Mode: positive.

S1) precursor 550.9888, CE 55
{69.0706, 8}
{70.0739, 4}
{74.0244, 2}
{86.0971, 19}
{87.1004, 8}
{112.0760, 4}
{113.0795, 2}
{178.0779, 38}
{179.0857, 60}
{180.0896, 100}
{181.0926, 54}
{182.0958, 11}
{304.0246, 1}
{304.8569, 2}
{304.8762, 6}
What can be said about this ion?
Small ions: 86.0971 C5H12N+, 69.0706 C5H9+. Commonly read as 86.0971 (leucine or isoleucine immonium), though other structures fit. No confident formula. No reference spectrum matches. The spectrum may be mixed. Elutes at 12.1 min.

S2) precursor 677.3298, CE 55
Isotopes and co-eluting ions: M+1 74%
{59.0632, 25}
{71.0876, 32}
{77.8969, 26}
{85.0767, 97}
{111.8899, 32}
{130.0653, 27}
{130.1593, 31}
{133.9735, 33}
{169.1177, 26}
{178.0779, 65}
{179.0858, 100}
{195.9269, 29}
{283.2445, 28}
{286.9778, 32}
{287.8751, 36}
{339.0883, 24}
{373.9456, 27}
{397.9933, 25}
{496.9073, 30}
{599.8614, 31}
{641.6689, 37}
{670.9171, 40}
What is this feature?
Small ions: 130.1593 C8H20N+, 130.0653 C9H8N+, 85.0767 C4H9N2+. Commonly read as 130.0653 (indole methylene), though other structures fit. No confident formula. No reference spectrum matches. Elutes at 12.1 min.

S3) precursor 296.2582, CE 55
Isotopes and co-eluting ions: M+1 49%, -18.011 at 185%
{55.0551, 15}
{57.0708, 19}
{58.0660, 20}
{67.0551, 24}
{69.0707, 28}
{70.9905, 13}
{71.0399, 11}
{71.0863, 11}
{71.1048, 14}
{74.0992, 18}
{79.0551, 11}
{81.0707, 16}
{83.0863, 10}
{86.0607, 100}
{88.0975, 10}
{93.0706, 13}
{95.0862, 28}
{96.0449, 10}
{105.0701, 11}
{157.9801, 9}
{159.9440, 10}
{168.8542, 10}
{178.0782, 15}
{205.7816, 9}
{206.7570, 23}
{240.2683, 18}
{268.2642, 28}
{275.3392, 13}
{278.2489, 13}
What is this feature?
Neutral losses: H2O to 278.2489, CO to 268.2642. Small ions: 96.0449 C5H6NO+, 95.0862 C7H11+, 93.0706 C7H9+, 86.0607 C4H8NO+, 83.0863 C6H11+, 81.0707 C6H9+, 79.0551 C6H7+, 71.0863 C5H11+. No confident formula. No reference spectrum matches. Elutes at 12.1 min.

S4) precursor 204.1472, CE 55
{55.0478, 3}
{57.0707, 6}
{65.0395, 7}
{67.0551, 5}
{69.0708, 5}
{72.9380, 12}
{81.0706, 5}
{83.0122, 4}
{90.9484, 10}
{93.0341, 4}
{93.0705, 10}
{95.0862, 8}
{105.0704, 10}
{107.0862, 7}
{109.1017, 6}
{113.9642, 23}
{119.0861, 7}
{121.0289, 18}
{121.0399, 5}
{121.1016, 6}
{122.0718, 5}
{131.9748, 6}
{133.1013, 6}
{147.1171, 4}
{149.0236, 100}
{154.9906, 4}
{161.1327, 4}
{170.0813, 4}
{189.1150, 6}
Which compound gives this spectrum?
Small ions: 121.1016 C9H13+, 109.1017 C8H13+, 107.0862 C8H11+, 95.0862 C7H11+, 93.0705 C7H9+, 81.0706 C6H9+. No confident formula. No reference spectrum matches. Elutes at 12.1 min.

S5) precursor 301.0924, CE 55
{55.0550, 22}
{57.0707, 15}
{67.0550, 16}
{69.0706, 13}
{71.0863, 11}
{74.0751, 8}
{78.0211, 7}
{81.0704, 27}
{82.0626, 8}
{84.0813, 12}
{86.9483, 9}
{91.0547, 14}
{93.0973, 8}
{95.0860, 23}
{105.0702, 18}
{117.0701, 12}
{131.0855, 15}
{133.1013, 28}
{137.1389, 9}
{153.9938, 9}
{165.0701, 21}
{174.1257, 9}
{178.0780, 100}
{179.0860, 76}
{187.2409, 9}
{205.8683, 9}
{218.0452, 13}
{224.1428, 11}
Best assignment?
Small ions: 105.0702 C8H9+, 95.0860 C7H11+, 91.0547 C7H7+, 84.0813 C5H10N+, 81.0704 C6H9+, 71.0863 C5H11+, 69.0706 C5H9+, 67.0550 C5H7+. No confident formula. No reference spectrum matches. The spectrum may be mixed. Elutes at 12.1 min.

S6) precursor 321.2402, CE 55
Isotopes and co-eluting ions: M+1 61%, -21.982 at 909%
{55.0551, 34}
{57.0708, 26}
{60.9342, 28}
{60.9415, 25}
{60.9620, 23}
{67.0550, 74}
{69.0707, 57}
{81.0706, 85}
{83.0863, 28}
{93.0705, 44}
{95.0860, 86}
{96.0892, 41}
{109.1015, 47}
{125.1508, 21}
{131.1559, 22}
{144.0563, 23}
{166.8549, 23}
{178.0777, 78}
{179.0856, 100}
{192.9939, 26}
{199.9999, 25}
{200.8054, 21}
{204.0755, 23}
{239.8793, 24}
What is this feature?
Small ions: 109.1015 C8H13+, 95.0860 C7H11+, 93.0705 C7H9+, 83.0863 C6H11+, 81.0706 C6H9+, 69.0707 C5H9+, 67.0550 C5H7+. No confident formula. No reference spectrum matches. Elutes at 12.2 min.

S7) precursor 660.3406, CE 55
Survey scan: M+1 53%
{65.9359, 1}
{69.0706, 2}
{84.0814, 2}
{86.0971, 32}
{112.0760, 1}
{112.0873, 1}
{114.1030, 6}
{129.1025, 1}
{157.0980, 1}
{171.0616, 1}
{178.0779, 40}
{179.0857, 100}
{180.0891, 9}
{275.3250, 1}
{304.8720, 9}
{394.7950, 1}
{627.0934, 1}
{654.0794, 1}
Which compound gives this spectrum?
Small ions: 114.1030 C5H12N3+, 86.0971 C5H12N+. Commonly read as 86.0971 (leucine or isoleucine immonium), though other structures fit. No confident formula. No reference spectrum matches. Elutes at 12.2 min.

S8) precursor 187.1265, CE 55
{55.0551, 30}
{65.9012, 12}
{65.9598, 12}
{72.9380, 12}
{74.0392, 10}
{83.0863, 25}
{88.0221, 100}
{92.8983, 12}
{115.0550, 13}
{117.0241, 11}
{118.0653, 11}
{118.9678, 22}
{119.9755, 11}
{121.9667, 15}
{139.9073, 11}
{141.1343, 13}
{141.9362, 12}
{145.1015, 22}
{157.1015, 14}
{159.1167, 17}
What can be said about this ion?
Small ions: 83.0863 C6H11+. No confident formula. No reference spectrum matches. Elutes at 12.2 min.

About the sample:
Species: Bacteroides fragilis
Instrument: Thermo Q-Exactive HF
Preparation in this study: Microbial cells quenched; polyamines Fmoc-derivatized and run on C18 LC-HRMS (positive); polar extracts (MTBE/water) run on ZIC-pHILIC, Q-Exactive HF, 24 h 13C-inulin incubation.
Sample: strain: ATCC 25285; method: Fmoc-derivatization-LC-HRMS; material: microbial cells; time: 24 h; treatment: 13C-labelled inulin tracer
Data set: Investigation of polyamine biosynthesis and metabolism in gut microbiome by stale isotope resolved metabolomics
